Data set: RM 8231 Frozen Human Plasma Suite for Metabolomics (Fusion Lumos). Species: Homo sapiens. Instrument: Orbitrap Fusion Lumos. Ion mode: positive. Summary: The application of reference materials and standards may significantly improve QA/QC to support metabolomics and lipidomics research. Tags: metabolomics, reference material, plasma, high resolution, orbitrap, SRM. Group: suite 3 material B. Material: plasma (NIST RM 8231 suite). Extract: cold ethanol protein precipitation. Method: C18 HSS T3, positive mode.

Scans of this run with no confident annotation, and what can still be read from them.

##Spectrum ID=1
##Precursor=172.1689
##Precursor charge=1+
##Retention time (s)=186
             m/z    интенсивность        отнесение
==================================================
         55.0538                4
         56.0490                4
         56.9643                5
         57.0694               12          C4H9+
         58.0647                4         C3H8N+
         60.0439                6        C2H6NO+
         70.0645                5         C4H8N+
         72.0801              100        C4H10N+
         81.0695                5 C6H9+ (loss of C4H13NO)
         84.0438                6
         84.0800                8 C5H10N+ tetrahydropyridinium (piperidine type)
         85.0641               14 C5H9O+ (loss of C5H13N)
         98.0955                4
        112.0748                9
        116.1060                7 C6H14NO+ (loss of C4H8)
        123.1162                6 C9H15+ (loss of CH7NO)
        126.0901                9
        172.1688               95 C10H22NO+ (precursor)
END
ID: [M+H]+ of C10H21NO, probably 1,2,2,6,6-Pentamethylpiperidin-4-ol, CN1C(C)(C)CC(O)CC1(C)C. Class: Piperidines.
Chance of each structure for C10H21NO [M+H]+: 1,2,2,6,6-Pentamethylpiperidin-4-ol, CN1C(C)(C)CC(O)CC1(C)C (82%) | 1,2,4,6,6-pentamethylpiperidin-2-ol, CC1CC(C)(C)N(C)C(C)(O)C1 (4%) | 1,2,2,5,6-pentamethylpiperidin-4-ol, CC1C(O)CC(C)(C)N(C)C1C (3%) | other (11%)

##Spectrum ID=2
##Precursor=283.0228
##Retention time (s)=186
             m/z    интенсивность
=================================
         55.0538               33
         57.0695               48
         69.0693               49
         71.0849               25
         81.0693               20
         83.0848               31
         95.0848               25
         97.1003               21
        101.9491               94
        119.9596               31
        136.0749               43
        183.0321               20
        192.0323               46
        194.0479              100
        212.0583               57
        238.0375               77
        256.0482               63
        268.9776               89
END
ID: Likely metal adduct ion.

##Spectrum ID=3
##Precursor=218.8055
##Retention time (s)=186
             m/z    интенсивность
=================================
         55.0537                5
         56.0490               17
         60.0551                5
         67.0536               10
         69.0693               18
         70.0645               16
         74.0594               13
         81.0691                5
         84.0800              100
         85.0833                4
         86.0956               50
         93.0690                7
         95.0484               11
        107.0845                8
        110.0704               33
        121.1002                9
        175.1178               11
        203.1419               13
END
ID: No annotation.

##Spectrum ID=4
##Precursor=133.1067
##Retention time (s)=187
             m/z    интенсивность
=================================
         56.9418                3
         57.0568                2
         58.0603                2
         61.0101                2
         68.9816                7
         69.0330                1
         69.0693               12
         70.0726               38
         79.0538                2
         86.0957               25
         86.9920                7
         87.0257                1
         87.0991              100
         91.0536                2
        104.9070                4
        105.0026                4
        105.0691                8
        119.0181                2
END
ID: No confident match or formula.

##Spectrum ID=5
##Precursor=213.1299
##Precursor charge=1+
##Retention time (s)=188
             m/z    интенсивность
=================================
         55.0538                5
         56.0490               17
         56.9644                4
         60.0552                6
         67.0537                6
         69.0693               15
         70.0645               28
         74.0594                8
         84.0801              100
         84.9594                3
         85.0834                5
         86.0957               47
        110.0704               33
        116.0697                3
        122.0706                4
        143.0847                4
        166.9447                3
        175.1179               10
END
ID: Fragments with one fitting formula: 86.0957 C5H12N+, 84.0801 C5H10N+, 74.0594 C3H8NO+, 70.0645 C4H8N+, 69.0693 C5H9+, 67.0537 C5H7+, 56.0490 C3H6N+.

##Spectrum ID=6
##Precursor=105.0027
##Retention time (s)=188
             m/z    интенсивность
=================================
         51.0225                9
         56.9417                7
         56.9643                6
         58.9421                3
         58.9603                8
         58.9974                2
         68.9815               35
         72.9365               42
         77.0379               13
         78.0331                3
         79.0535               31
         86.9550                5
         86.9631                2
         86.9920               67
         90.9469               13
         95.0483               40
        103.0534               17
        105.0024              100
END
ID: Losses from the precursor: H2O to 86.9920, 2 H2O to 68.9815, C2H6O to 58.9603.

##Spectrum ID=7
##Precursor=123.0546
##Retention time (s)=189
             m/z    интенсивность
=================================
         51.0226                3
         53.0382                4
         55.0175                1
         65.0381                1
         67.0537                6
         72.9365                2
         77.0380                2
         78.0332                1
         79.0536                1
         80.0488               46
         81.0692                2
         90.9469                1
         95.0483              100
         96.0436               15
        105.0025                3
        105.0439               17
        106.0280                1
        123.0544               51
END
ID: Composition C6H7N2O+; not identified further.

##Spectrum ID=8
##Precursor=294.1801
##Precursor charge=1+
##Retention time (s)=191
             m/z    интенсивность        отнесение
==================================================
         60.0441                1
         84.0801               82        C5H10N+
         85.0833                1
         86.0957                1
        101.1065                5       C5H13N2+
        103.0532                1
        110.0702                4
        120.0799              100        C8H10N+
        129.1013               47      C6H13N2O+
        130.0853               50      C6H12NO2+
        147.1119               47     C6H15N2O2+
        156.0759                3
        157.0796                1
        231.1478                2
        259.1428                2
        276.1695                2
        294.1802               10 C15H24N3O3+ (precursor)
END
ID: [M+H]+ of C15H23N3O3; a weak lead is phenylalanyllysine, NCCCCC(NC(=O)C(N)Cc1ccccc1)C(=O)O or something close to it.
Chance of each structure for C15H23N3O3 [M+H]+: phenylalanyllysine, NCCCCC(NC(=O)C(N)Cc1ccccc1)C(=O)O (43%) | other (57%)

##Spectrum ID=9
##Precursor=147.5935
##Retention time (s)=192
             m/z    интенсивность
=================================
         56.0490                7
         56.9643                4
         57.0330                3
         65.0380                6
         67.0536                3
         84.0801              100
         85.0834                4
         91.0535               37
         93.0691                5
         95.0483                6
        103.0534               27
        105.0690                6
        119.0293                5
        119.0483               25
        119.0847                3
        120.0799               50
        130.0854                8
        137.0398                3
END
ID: Unknown.

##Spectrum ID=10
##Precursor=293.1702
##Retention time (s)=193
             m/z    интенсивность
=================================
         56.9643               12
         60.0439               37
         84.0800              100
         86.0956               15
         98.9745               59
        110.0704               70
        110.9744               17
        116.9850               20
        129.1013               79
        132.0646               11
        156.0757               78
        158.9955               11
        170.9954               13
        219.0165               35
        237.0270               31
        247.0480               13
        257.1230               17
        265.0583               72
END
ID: Fragments with one fitting formula: 156.0757 C6H10N3O2+, 132.0646 C5H10NO3+, 129.1013 C6H13N2O+, 110.0704 C5H8N3+, 86.0956 C5H12N+, 84.0800 C5H10N+, 60.0439 C2H6NO+.

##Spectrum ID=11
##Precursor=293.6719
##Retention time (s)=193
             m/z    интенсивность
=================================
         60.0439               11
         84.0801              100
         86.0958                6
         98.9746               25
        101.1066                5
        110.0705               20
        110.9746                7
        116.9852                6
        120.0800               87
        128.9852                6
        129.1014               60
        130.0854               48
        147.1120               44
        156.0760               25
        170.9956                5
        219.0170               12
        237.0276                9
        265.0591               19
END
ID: Fragments with one fitting formula: 86.0958 C5H12N+, 84.0801 C5H10N+, 60.0439 C2H6NO+.

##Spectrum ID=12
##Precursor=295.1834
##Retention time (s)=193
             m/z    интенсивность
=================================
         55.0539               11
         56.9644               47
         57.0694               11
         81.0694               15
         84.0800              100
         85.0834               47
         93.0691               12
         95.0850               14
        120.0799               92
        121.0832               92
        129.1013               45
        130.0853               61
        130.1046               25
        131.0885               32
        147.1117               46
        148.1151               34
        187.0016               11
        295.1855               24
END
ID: [M+H]+ of C15H23N3O3; a weak lead is phenylalanyllysine, NCCCCC(NC(=O)C(N)Cc1ccccc1)C(=O)O or something close to it. The selected precursor is its M+1 isotope peak.

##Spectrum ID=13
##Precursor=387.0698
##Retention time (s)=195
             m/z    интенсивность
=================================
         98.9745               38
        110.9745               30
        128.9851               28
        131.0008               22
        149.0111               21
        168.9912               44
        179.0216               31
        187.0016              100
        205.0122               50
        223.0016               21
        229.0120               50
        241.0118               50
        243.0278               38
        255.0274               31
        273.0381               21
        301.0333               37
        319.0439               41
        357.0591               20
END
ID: Likely metal adduct ion.

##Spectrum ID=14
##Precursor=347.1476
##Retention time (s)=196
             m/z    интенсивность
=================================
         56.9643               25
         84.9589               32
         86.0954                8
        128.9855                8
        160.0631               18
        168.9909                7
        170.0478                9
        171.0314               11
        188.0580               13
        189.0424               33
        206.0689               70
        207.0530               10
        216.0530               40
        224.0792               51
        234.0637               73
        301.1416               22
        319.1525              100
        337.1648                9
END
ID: Likely calcium adduct ion: CaC13H27N2O6+.

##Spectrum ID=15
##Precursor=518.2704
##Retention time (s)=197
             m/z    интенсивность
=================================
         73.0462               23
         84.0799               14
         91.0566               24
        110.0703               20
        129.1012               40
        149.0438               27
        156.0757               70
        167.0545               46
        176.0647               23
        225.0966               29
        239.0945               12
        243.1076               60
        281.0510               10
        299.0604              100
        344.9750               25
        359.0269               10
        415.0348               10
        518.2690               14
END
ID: Fragments with one fitting formula: 156.0757 C6H10N3O2+, 149.0438 C5H9O5+, 129.1012 C6H13N2O+, 110.0703 C5H8N3+, 84.0799 C5H10N+.
